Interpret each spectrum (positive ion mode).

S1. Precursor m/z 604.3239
strong (>30%): 214.048 [C10H9NNaO3+] 604.325 [C34H47NNaO7+ (precursor)]
medium (5-30%): 413.266 215.051
weak (<5%): 98.984 81.070 [C6H9+] 414.270 95.086 [C7H11+] 109.029 [C6H5O2+] 207.005
Assignment: Likely formula C34H47NO7 ([M+Na]+, ion C34H47NNaO7+). A better scan would help confirm this. Retention time: 5.0 min.
Ranked candidates for C34H47NO7 [M+Na]+: CC(CCC(=O)O)C1CCC2C3C(O)CC4CC(OC(=O)CC5C(=O)Nc6ccccc65)CCC4(C)C3CC(O)C12C (in silico) (14%) | other (86%)

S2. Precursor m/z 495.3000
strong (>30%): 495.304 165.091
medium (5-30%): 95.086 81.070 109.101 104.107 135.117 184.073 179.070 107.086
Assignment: Small ions: 135.117 C10H15+, 109.101 C8H13+, 107.086 C8H11+, 104.107 C5H14NO+, 95.086 C7H11+, 81.070 C6H9+. Commonly read as 104.107 (choline), though other structures fit. Retention time: 5.1 min.

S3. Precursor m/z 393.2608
strong (>30%): 393.262 [C21H38NaO5+ (precursor)]
medium (5-30%): 149.023 115.037 [C3H8NaO3+] 150.027 95.086 [C7H11+] 81.070 [C6H9+] 69.070 [C5H9+] 85.029 [C4H5O2+] 131.118 107.086 [C8H11+]
Assignment: Likely formula C21H38O5 ([M+Na]+, ion C21H38NaO5+). Retention time: 5.1 min.

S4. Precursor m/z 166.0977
strong (>30%): 124.087 [C6H10N3+ loss of C2H2O] 84.960 166.098 [C8H12N3O+ (precursor)]
medium (5-30%): 102.970 125.071 [C6H9N2O+ loss of C2H3N] 83.061 [C4H7N2+ loss of C4H5NO] 125.082 125.091 148.087 [C8H10N3+ loss of H2O]
weak (<5%): 84.045 [C4H6NO+ loss of C4H6N2]
Assignment: Likely formula C8H11N3O ([M+H]+, ion C8H12N3O+). Retention time: 5.1 min.
Ranked candidates for C8H11N3O [M+H]+: N-(2,4-diaminophenyl)acetamide, CC(=O)Nc1ccc(N)cc1N (8%) | CC(=O)Nc1cnc(C)nc1C (in silico) (5%) | N-(2,5-dimethylpyrimidin-4-yl)acetamide, CC(=O)Nc1nc(C)ncc1C (in silico) (3%) | other (84%)

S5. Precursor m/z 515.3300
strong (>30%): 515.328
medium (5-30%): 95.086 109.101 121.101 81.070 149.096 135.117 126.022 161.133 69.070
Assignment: Small ions: 161.133 C12H17+, 135.117 C10H15+, 121.101 C9H13+, 109.101 C8H13+, 95.086 C7H11+, 81.070 C6H9+, 69.070 C5H9+. Ranked ion formulas (unconfirmed): C30H47N2O3S+, score 0.13. Retention time: 5.1 min.

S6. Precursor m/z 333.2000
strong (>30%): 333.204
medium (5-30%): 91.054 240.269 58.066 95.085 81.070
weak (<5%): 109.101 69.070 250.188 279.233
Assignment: Small ions: 109.101 C8H13+, 95.085 C7H11+, 91.054 C7H7+, 81.070 C6H9+, 69.070 C5H9+, 58.066 C3H8N+. Commonly read as 91.054 (benzyl or tropylium), though other structures fit. Retention time: 5.1 min.

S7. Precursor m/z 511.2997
strong (>30%): 511.300 [C29H44NaO6+ (precursor)] 151.075 [C9H11O2+] 126.022
medium (5-30%): 95.086 [C7H11+] 81.070 [C6H9+] 109.101 [C8H13+] 493.292 [C29H42NaO5+ loss of H2O] 140.068 133.101 [C10H13+] 69.070 [C5H9+]
Assignment: Tentative composition C29H44NaO6+. This ion alone may not settle the call. Retention time: 5.1 min.

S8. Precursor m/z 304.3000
strong (>30%): 304.299 [C21H38N+ (precursor)] 91.054 [C7H7+]
medium (5-30%): 212.237 [C14H30N+ loss of C7H8] 58.066 [C3H8N+]
weak (<5%): 109.101 [C8H13+] 95.086 [C7H11+] 92.058 81.070 [C6H9+] 213.241 135.117 [C10H15+]
Assignment: [M]+ of C21H38N; probably Benzododecinium, CCCCCCCCCCCC[N+](C)(C)Cc1ccccc1 or a near isomer. Retention time: 5.1 min.
Ranked candidates for C21H38N [M]+: Benzododecinium, CCCCCCCCCCCC[N+](C)(C)Cc1ccccc1 (78%) | other (22%)

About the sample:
Sample origin: Mus musculus
MS platform: Q Exactive
Preparation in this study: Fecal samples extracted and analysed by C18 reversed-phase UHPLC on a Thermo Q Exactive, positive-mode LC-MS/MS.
Medium: regular chow diet
Method: C18 RP UHPLC, Q Exactive, positive mode
Strain: C57BL/6N
Latitude and longitude as deposited: 42.06 N, 87.67 W
Material: feces
Time: day 2 of sleep disruption
Treatment: control (no sleep disruption)
Title: ONR MouseStudy
